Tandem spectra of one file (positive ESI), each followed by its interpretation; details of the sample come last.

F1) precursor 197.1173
strong (>30%): 57.071 [C4H9+] 97.029 [C5H5O2+] 123.044 [C7H7O2+] 141.055 [C7H9O3+] 179.107 [C11H15O2+] 197.117 [precursor]
medium (5-30%): 67.055 [C5H7+] 71.050 [C4H7O+] 81.034 [C5H5O+] 81.070 [C6H9+] 95.050 [C6H7O+] 95.086 [C7H11+] 99.044 [C5H7O2+] 109.102 [C8H13+] 113.060 [C6H9O2+] 137.097 [C9H13O+] 151.112 [C10H15O+] 169.100
Best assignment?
Ion C11H17O3+, likely [M+H]+ of C11H16O3; structure open. Retention time: 9.5 min.

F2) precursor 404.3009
strong (>30%): 74.097 [C4H12N+]
medium (5-30%): 57.071 [C4H9+] 140.038 285.270 376.171
weak (<5%): 399.189
Which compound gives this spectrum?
Tentative composition C21H42NO6+. Retention time: 9.3 min.

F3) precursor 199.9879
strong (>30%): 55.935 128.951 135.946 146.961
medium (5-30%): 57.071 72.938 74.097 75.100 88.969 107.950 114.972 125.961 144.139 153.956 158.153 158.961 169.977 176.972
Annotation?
Reads as inorganic or metal-containing ion. Retention time: 9.3 min.

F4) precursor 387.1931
strong (>30%): 175.016 331.130 [C17H19N2O5+]
medium (5-30%): 57.071 [C4H9+] 71.050 [C4H7O+] 74.097 [C4H12N+] 83.050 [C5H7O+] 101.060 [C5H9O2+] 218.774 227.047 231.078 [C12H11N2O3+] 275.068 [C13H11N2O5+]
weak (<5%): 55.055 [C4H7+] 147.116 [C11H15+]
What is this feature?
Tentative composition C21H27N2O5+. Retention time: 9.1 min.

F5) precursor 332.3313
strong (>30%): 58.066 [C3H8N+] 91.055 [C7H7+] 240.269 [C16H34N+] 332.331 [precursor]
medium (5-30%): 105.034
Identity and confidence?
Likely Benzyl-dimethyl-tetradecylammonium, CCCCCCCCCCCCCC[N+](C)(C)Cc1ccccc1 or a close isomer (C23H42N, [M]+). Class: Benzene and substituted derivatives. Retention time: 9.5 min.
Candidates for C23H42N [M]+, with the chance of each: 80% Benzyl-dimethyl-tetradecylammonium, CCCCCCCCCCCCCC[N+](C)(C)Cc1ccccc1; 20% something else

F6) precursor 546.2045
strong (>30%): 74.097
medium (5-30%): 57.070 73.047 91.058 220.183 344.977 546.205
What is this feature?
Fragments with one fitting formula: 74.097 C4H12N+, 57.070 C4H9+. Retention time: 9.1 min.

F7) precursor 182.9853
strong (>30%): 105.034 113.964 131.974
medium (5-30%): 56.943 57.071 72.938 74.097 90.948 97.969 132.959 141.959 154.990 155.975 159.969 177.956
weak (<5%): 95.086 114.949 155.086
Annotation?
Reads as inorganic or metal-containing ion. Retention time: 9.1 min.

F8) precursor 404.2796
strong (>30%): 74.097 [C4H12N+]
medium (5-30%): 57.071 [C4H9+] 140.037 329.079 344.102 372.099
weak (<5%): 75.100 134.096 [C9H12N+] 399.189
Best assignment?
Tentative composition C24H38NO4+. This ion alone may not settle the call. Retention time: 9.2 min.

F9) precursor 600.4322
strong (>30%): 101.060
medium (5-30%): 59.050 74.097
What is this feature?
Tentative formulas, best first: C29H62NO11+ (66% of fragment height). If C29H62NO11+: peaks explained: 101.060 C5H9O2+, 59.050 C3H7O+. Retention time: 9.3 min.

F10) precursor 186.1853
strong (>30%): 186.185 [precursor]
medium (5-30%): 57.071 [C4H9+] 74.061 [C3H8NO+] 88.076 [C4H10NO+] 102.092 [C5H12NO+]
weak (<5%): 55.935 69.071 [C5H9+] 71.086 [C5H11+] 83.086 [C6H11+] 85.102 [C6H13+] 100.076 [C5H10NO+] 116.107 [C6H14NO+] 118.943 130.123 [C7H16NO+] 140.951 181.951
Best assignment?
Likely undecanamide, CCCCCCCCCCC(N)=O or a close isomer (C11H23NO, [M+H]+). Class: Fatty Acyls. Retention time: 9.2 min.
Candidates for C11H23NO [M+H]+, with the chance of each: 73% undecanamide, CCCCCCCCCCC(N)=O; 27% something else

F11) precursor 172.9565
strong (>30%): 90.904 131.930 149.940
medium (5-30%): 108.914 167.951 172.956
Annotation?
Reads as inorganic or metal-containing ion. Retention time: 9.2 min.

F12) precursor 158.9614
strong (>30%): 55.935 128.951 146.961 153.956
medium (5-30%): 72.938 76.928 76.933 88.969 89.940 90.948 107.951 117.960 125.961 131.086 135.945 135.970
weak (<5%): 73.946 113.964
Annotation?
Reads as inorganic or metal-containing ion. Retention time: 9.1 min.

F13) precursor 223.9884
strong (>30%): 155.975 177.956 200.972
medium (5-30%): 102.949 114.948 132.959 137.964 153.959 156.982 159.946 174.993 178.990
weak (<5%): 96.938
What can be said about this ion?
Reads as inorganic or metal-containing ion. Retention time: 9.3 min.

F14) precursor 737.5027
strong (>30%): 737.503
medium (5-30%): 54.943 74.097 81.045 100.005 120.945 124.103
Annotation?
Composition C36H74NaO13+; not identified further. This ion alone may not settle the call. Retention time: 9.4 min.

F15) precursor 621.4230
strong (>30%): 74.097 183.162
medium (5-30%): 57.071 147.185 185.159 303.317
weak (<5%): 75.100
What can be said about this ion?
Fragments with one fitting formula: 74.097 C4H12N+, 57.071 C4H9+. Retention time: 9.1 min.

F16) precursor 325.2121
strong (>30%): 223.144 [C12H19N2O2+] 293.185 295.202 [C16H27N2O3+] 325.212 [precursor]
medium (5-30%): 84.082 [C5H10N+] 93.070 [C7H9+] 95.086 [C7H11+] 109.102 [C8H13+] 112.076 [C6H10NO+] 138.128 [C9H16N+] 142.086 [C7H12NO2+] 144.102 [C7H14NO2+] 193.134 [C11H17N2O+] 219.835 237.162 255.170 263.175 279.174
Which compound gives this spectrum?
Tentative composition C17H29N2O4+. Retention time: 9.3 min.

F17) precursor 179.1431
strong (>30%): 95.086 [C7H11+] 135.117 [C10H15+] 137.096 [C9H13O+] 137.132 [C10H17+] 155.933 155.975 179.143 [precursor]
medium (5-30%): 96.938 102.948 105.070 [C8H9+] 109.102 [C8H13+] 119.086 [C9H11+] 121.101 [C9H13+] 123.081 [C8H11O+] 132.959 133.101 [C10H13+] 137.923 161.133 [C12H17+]
What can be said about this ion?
Ion C12H19O+, likely [M+H]+ of C12H18O; structure open. Retention time: 9.3 min.

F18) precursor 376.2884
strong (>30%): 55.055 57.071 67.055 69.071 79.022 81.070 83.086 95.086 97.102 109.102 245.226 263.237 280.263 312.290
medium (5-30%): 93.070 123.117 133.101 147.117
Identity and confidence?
Tentative formulas, best first: C20H42NO3S+ (86% of fragment height). If right, neutral C20H41NO3S, [M+H]+. If C20H42NO3S+: fragments: 312.290 C19H38NO2+, 280.263 C18H34NO+, 263.237 C18H31O+, 245.226 C18H29+, 147.117 C11H15+, 133.101 C10H13+, 123.117 C9H15+, 109.102 C8H13+, 97.102 C7H13+, 95.086 C7H11+, 93.070 C7H9+, 83.086 C6H11+, 81.070 C6H9+, 79.022 C2H7OS+, 69.071 C5H9+, 67.055 C5H7+, 57.071 C4H9+, 55.055 C4H7+. Retention time: 9.4 min.

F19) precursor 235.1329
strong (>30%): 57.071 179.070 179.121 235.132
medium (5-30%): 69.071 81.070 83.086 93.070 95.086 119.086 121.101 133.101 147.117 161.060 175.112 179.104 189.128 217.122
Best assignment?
Precursor loses CH2O2 to 189.128, C4H8 to 179.070, C2H4O2 to 175.112. Fragments with one fitting formula: 147.117 C11H15+, 133.101 C10H13+, 121.101 C9H13+, 119.086 C9H11+, 95.086 C7H11+, 93.070 C7H9+, 83.086 C6H11+, 81.070 C6H9+. Retention time: 9.1 min.

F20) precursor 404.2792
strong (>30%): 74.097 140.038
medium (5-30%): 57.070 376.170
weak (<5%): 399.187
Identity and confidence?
Fragments with one fitting formula: 74.097 C4H12N+, 57.070 C4H9+. Retention time: 9.5 min.

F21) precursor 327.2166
strong (>30%): 98.985 105.034 [C7H5O+]
medium (5-30%): 55.055 [C4H7+] 83.050 [C5H7O+] 83.086 [C6H11+] 101.060 [C5H9O2+] 111.044 [C6H7O2+] 129.055 [C6H9O3+] 143.086 [C11H11+] 157.101 [C12H13+] 171.117 [C13H15+] 209.134 [C16H17+] 211.110 222.116 225.127 267.173 295.132 317.129
Which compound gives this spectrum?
Tentative composition C18H31O5+. Retention time: 9.2 min.

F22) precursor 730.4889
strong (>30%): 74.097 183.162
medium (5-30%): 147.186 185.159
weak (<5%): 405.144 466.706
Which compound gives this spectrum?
Fragments with one fitting formula: 74.097 C4H12N+. Tentative formulas, best first: C42H68NO9+ (53% of fragment height). If right, neutral C42H67NO9, [M+H]+. Retention time: 9.1 min.

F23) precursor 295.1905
strong (>30%): 57.071 [C4H9+] 85.029 [C4H5O2+] 101.024 [C4H5O3+] 175.112 [C12H15O+] 193.122 [C12H17O2+] 221.117 [C13H17O3+]
medium (5-30%): 55.019 [C3H3O+] 73.029 [C3H5O2+] 83.086 [C6H11+] 121.101 [C9H13+] 133.101 [C10H13+] 137.060 [C8H9O2+] 139.112 [C9H15O+] 161.096 [C11H13O+] 165.055 [C9H9O3+] 179.107 [C11H15O2+] 203.107 239.128 [C13H19O4+]
What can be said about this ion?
Ion C17H27O4+, likely [M+H]+ of C17H26O4; structure open. Retention time: 9.2 min.

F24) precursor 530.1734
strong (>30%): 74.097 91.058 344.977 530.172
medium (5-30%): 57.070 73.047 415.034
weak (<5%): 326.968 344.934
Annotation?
Fragments with one fitting formula: 74.097 C4H12N+, 57.070 C4H9+. Retention time: 9.5 min.

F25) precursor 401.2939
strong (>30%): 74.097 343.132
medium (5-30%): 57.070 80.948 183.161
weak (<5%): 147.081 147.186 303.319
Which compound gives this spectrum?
Fragments with one fitting formula: 74.097 C4H12N+, 57.070 C4H9+. Retention time: 9.5 min.

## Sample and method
Source given for the study: environmental samples
Acquired on: Q Exactive
Preparation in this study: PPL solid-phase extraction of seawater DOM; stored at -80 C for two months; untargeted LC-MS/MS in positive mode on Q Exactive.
Run details: material: seawater dissolved organic matter (PPL extract); setting: shipboard incubation experiment; method: LC-MS/MS positive mode, Q Exactive
Project: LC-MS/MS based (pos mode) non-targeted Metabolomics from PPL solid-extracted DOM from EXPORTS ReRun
